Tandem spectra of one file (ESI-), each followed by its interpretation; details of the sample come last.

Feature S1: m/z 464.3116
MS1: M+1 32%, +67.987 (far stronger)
# >50%
140.0104 [C2H7NO4P-],168.0391,224.0664 [C7H15NO5P-],239.2350 [C16H31O-],269.2464 [C17H33O2-]
# 15-50%
152.9919,240.2386,377.2433 [C19H38O5P-],464.3152 [C23H47NO6P- precursor]
# <15%
134.9810,153.9726,237.2147,239.2059,241.0302,241.2135,244.9812,248.0537,258.9919,378.2498,395.2504,403.2380,425.0280
Call: Ion formula probably C23H47NO6P-. (p = 0.50). Elutes at 9.1 min. Energy setting: 35.

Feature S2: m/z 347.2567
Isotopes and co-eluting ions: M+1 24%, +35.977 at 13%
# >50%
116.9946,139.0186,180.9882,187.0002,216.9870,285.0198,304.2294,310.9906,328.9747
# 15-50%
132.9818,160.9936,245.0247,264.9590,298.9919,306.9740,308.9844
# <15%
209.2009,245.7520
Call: Ion formula probably C22H35O3-. Much of the strong signal is not assigned to this ion. Elutes at 9.3 min. Energy setting: 25.

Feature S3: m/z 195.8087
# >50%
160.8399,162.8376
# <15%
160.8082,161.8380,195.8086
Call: Reads as inorganic or metal-containing ion. (p = 0.80). Elutes at 9.3 min. Energy setting: 13.2.

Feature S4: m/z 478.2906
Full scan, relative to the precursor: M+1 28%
# >50%
255.2312 [C16H31O2-]
# 15-50%
256.2342
# <15%
152.9934,168.0413,224.0672 [C7H15NO5P-],283.2612 [C18H35O2-]
Call: C23H45NO7P-; most likely C23H46NO7P as [M-H]-. No structure assigned. Likely class: Glycerophospholipids. (p = 0.79). Elutes at 9.3 min. Energy setting: 35.8.

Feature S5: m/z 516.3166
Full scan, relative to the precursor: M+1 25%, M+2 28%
# >50%
168.0410,466.3258
# 15-50%
239.2381,241.2139 [C15H29O2-],377.2435,467.3277
# <15%
152.9938,169.0487,205.0136,224.0678,226.0696,244.9817,328.9795,357.2198,378.1632,378.1961,378.2462,395.2547,467.2322,467.2830,467.3807,468.3234
Call: A weak lead: LPC O-16:0, C24H52NO6P, [M+Cl]-. (p = 0.58). Elutes at 9.3 min. Energy setting: 39.

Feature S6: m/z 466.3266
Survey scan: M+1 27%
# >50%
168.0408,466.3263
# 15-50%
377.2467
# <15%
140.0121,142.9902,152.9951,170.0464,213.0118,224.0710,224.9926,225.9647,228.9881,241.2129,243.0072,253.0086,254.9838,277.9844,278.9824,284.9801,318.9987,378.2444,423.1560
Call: Ion formula probably C23H49NO6P-. Elutes at 9.4 min. Energy setting: 35.

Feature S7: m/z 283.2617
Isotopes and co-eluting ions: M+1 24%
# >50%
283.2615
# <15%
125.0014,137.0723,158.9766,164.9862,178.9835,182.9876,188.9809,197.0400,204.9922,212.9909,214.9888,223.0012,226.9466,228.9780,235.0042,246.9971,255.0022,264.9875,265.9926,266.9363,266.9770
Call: Ion formula probably C18H35O2-. Possibly formed in the source. Elutes at 9.4 min. Energy setting: 20.2.

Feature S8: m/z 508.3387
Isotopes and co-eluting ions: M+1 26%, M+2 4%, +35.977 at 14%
# >50%
283.2628 [C18H35O2-]
# 15-50%
284.2649
# <15%
152.9922,168.0414,224.0666 [C7H15NO5P-],242.0770,283.3267
Call: Ion formula probably C25H51NO7P-. Another ion of the same compound would help confirm this. (p = 0.84). Elutes at 9.5 min. Energy setting: 38.2.

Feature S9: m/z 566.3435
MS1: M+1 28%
# >50%
283.2621 [C18H35O2-]
# 15-50%
284.2643
# <15%
152.9925,168.0400,224.0670 [C7H15NO5P-],281.2465 [C18H33O2-],282.2515
Call: Likely the lipid LPC 18:1 (C26H52NO7P, [M+HCOO]-). This scan alone may not settle the call. (p = 0.86). Elutes at 9.5 min. Energy setting: 43.

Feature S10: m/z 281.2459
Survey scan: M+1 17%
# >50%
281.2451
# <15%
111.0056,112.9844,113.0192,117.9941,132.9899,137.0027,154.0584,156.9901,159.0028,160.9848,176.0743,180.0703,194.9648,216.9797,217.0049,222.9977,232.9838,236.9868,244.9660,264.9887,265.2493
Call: Ion formula probably C18H33O2-. This scan alone may not settle the call. Elutes at 9.5 min. Energy setting: 20.

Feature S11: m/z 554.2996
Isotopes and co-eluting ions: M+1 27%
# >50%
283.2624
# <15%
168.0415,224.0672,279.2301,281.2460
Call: No formula scored well. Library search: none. Elutes at 9.7 min. Energy setting: 42.

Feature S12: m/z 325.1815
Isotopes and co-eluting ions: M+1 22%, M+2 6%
# >50%
183.0097 [C8H7O3S-],325.1818 [C18H29O3S- precursor]
# 15-50%
184.0170
# <15%
119.0507,140.9898,149.0945,165.0034,185.0103,193.0280,197.0268 [C9H9O3S-],197.1131,211.0440,220.9827,236.9911,244.9703,247.1934,256.9961,264.9843,267.9937,281.2831,308.9659,308.9977
Call: [M-H]- of C18H30O3S; a weak lead is Dodecylbenzenesulfonic acid, CCCCCCCCCCCCc1ccc(S(=O)(=O)O)cc1 or something close to it. Likely class: Benzene and substituted derivatives. (p = 0.56). Elutes at 9.7 min. Energy setting: 24.
Structure candidates for C18H30O3S [M-H]-, most likely first: Dodecylbenzenesulfonic acid, CCCCCCCCCCCCc1ccc(S(=O)(=O)O)cc1 (0.56); 4-dodecan-3-ylbenzenesulfonic acid, CCCCCCCCCC(CC)c1ccc(S(=O)(=O)O)cc1 (0.05); 2-dodecylbenzenesulfonic acid, CCCCCCCCCCCCc1ccccc1S(=O)(=O)O (0.04); not listed (0.35)

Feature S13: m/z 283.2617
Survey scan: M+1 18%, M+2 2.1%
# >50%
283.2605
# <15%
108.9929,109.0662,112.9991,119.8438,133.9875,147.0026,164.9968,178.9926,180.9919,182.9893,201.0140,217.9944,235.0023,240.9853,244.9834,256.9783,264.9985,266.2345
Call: Composition C18H35O2-; not identified further. Possibly formed in the source. Elutes at 9.8 min. Energy setting: 20.2.

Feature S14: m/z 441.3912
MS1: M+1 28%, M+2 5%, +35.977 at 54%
# >50%
141.1272 [C9H17O-],281.2456 [C18H33O2-],441.3904 [C27H53O4- precursor]
# 15-50%
160.8395,282.2486
# <15%
130.0868,139.1111 [C9H15O-],142.1292,171.1022 [C9H15O3-],185.1177 [C10H17O3-],243.1890,260.9843,280.9804,297.2380,305.2444,316.9921,326.1840,352.9808,382.9795,395.3156,423.3812 [C27H51O3-],424.3760
Call: Ion formula probably C27H53O4-. (p = 0.85). Elutes at 9.9 min. Energy setting: 33.
Structure candidates, most likely first: hexacosanoate, CCCCCCCCCCCCCCCCCCCCCCCCCC(=O)O as [M+HCOO]- (0.15); 9,9-di(nonoxy)nonanoic acid, CCCCCCCCCOC(CCCCCCCC(=O)O)OCCCCCCCCC as [M-H]- (0.03); not listed (0.82)

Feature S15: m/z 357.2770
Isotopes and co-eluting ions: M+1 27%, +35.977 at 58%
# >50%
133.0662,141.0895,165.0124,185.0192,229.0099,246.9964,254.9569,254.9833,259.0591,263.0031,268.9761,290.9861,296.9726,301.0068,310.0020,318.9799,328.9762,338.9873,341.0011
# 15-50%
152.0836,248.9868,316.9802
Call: Ion formula probably C24H37O2-. Much of the strong signal is not assigned to this ion. Elutes at 10.0 min. Energy setting: 26.

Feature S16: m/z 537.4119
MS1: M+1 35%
# >50%
255.2302 [C16H31O2-],315.2505 [C18H35O4-]
# 15-50%
224.0669 [C11H12O5-•],279.2272,297.2383,313.2328,316.2559,333.2713,475.4146 [C31H55O3-],519.4016 [C32H55O5-],537.4146 [C32H57O6- precursor]
# <15%
115.0368,127.1101,141.1270 [C9H17O-],155.1062 [C9H15O2-],179.1829,201.1096,312.2979,421.3653 [C27H49O3-],476.4170,501.3884 [C32H53O4-],520.4066
Call: Ion formula probably C32H57O6-. This spectrum alone may not be enough to confirm it. (p = 0.77). Elutes at 10.0 min. Energy setting: 41.

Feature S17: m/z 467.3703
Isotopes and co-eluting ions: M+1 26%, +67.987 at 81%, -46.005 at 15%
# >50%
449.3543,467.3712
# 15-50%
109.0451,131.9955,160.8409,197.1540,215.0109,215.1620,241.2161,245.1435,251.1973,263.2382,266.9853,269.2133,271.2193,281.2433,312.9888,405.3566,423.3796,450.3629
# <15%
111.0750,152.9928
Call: Ion formula probably C28H51O5-. This scan alone may not settle the call. Much of the strong signal is not assigned to this ion. Elutes at 10.0 min. Energy setting: 35.

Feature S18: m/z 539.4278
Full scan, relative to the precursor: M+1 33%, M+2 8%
# >50%
315.2505 [C18H35O4-]
# 15-50%
141.1258,255.2283,297.2387,316.2516
# <15%
127.1110 [C8H15O-],139.0995,168.0395,179.1799 [C13H23-],224.0632,256.2321,257.0068,267.2719,279.2245,313.2360 [C18H33O4-],316.2152,316.9703,412.9691,492.3402,495.4252,496.4408,521.4150 [C32H57O5-]
Call: Ion formula probably C32H59O6-. This scan alone may not settle the call. (p = 0.85). Elutes at 10.0 min. Energy setting: 41.

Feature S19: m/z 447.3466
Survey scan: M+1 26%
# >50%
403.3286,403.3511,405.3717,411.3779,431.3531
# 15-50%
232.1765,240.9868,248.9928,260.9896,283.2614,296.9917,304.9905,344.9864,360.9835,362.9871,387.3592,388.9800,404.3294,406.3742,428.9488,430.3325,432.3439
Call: Ion formula probably C28H47O4-. This scan alone may not settle the call. Much of the strong signal is not assigned to this ion. Elutes at 10.1 min. Energy setting: 33.

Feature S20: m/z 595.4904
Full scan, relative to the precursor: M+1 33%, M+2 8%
# >50%
279.2295 [C18H31O2-],297.2401 [C18H33O3-],315.2504 [C18H35O4-],595.4879 [C36H67O6- precursor]
# 15-50%
168.0412 [C8H8O4-•],171.1021 [C9H15O3-],280.2333,281.2466 [C18H33O2-],295.2251 [C18H31O3-],298.2415,313.2349 [C18H33O4-],316.2565,546.3913,548.4020,559.4692 [C36H63O4-],560.4717,577.4762 [C36H65O5-],578.4805
# <15%
127.1090,172.1024,224.0645,282.2485
Call: Ion formula probably C36H67O6-. This spectrum alone may not be enough to confirm it. (p = 0.79). Elutes at 10.2 min. Energy setting: 45.

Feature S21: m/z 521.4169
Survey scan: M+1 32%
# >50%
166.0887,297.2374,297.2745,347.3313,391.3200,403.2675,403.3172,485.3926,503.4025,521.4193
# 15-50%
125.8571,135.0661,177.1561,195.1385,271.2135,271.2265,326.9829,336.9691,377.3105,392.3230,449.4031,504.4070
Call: Ion formula probably C32H57O5-. This scan alone may not settle the call. Much of the strong signal is not assigned to this ion. Elutes at 10.2 min. Energy setting: 39.

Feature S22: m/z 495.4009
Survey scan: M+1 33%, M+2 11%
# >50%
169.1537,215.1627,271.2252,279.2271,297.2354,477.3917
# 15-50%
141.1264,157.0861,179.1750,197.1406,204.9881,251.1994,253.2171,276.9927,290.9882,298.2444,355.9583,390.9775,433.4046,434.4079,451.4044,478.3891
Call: Ion formula probably C30H55O5-. Much of the strong signal is not assigned to this ion. Elutes at 10.3 min. Energy setting: 37.

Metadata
Organism or sample type: Homo sapiens
Acquired on: Agilent 6550 QTOF
Material: follicular fluid
Method: RPLC negative mode
Run details: fertility status: Control; sample source: Follicular fluid
Dataset: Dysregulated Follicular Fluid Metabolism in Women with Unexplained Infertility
